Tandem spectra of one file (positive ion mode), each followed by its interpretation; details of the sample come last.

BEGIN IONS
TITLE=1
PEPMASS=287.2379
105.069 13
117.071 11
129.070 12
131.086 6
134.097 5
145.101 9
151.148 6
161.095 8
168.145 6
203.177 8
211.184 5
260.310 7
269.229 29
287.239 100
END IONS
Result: Fragment formulas: 145.101 C11H13+, 129.070 C10H9+, 117.071 C9H9+, 105.069 C8H9+. Ion formula C20H31O+; adduct and structure open. Observed at 7.1 min.

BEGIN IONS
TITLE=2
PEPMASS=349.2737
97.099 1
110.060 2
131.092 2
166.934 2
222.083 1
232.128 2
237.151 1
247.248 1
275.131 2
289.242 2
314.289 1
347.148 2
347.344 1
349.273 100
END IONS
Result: Tentative composition C22H37O3+. A better scan would help confirm this. Observed at 7.1 min.

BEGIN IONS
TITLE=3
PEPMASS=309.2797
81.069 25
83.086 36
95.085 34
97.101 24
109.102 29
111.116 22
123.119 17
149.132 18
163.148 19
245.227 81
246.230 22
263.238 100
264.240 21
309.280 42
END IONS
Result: Mass differences fit C2H6O to 263.238. A weak lead: FA 18:2 ethyl ester, C20H36O2, [M+H]+. Observed at 7.1 min.

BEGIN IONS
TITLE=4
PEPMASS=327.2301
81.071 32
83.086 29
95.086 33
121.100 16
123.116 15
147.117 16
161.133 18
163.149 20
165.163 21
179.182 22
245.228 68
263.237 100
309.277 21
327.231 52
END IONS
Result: Tentative composition C20H32NaO2+. A better scan would help confirm this. Observed at 7.1 min.
Possible structures for C20H32O2 [M+Na]+ (probability): Copalic acid, C=C1CCC2C(C)(C)CCCC2(C)C1CCC(C)=CC(=O)O, p=0.12; none of these, p=0.88

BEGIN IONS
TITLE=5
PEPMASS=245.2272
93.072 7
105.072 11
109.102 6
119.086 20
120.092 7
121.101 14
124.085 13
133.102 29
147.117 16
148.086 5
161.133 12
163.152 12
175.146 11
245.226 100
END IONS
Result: Ion formula C18H29+; adduct and structure open. Observed at 7.1 min.

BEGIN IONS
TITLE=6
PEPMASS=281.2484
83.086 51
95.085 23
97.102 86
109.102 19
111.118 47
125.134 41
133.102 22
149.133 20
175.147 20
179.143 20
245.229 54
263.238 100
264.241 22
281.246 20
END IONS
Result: Mass differences fit H2O to 263.238. Fragments: 263.238 C18H31O+, 97.102 C7H13+. Ion C18H33O2+, likely [M+H]+ of C18H32O2; structure open. Likely class: Fatty Acyls. Observed at 7.1 min.

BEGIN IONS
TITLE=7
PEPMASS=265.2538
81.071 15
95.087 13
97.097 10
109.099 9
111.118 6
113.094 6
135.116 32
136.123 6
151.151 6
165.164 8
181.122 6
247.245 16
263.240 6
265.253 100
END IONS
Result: Ion formula C18H33O+; adduct and structure open. Observed at 7.2 min.

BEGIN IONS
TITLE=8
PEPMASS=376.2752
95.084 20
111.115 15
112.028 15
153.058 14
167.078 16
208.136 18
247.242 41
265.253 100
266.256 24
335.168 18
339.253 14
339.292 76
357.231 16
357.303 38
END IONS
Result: Formula: undetermined. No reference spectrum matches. Observed at 7.2 min.

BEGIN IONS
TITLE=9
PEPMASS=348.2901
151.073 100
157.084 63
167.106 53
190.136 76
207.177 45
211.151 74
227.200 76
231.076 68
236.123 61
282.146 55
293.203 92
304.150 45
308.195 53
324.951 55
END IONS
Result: Tentative composition C22H38NO2+. Much of the strong signal is not assigned to this ion. Observed at 7.2 min.

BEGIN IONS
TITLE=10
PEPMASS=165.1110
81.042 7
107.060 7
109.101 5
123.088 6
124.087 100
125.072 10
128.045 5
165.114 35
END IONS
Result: Tentative composition C8H13N4+. Observed at 7.2 min.

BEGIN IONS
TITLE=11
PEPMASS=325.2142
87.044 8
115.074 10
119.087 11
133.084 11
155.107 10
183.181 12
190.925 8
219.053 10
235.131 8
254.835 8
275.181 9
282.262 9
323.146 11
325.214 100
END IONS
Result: Tentative composition C20H30NaO2+. This ion alone may not settle the call. Observed at 7.2 min.

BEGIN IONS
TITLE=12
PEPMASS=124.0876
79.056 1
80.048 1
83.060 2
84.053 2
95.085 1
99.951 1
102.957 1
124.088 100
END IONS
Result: Ion formula C6H10N3+; adduct and structure open. A better scan would help confirm this. Observed at 7.2 min.

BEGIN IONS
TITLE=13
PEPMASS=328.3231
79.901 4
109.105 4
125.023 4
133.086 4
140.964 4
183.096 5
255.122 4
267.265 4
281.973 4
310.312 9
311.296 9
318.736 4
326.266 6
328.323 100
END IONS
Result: Mass differences fit NH3 to 311.296, H2O to 310.312. Tentative composition C20H42NO2+. Observed at 7.3 min.

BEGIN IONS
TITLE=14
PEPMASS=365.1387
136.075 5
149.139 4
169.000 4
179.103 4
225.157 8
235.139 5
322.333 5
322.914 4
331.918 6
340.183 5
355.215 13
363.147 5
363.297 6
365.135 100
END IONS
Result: Tentative composition C20H22NaO5+. This ion alone may not settle the call. Observed at 7.3 min.

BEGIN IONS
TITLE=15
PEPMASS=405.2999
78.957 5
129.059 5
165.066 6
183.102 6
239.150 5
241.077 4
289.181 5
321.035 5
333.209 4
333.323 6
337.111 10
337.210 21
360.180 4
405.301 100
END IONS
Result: Tentative composition C23H42NaO4+. This ion alone may not settle the call. Observed at 7.3 min.

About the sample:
Source: Homo sapiens
Instrument: impact
Clinical group: healthy
Time: day 18
Method: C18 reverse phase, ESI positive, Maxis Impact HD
Material: feces
Extract: ethanol-water (9:1)
Project: Malawi Legume Study
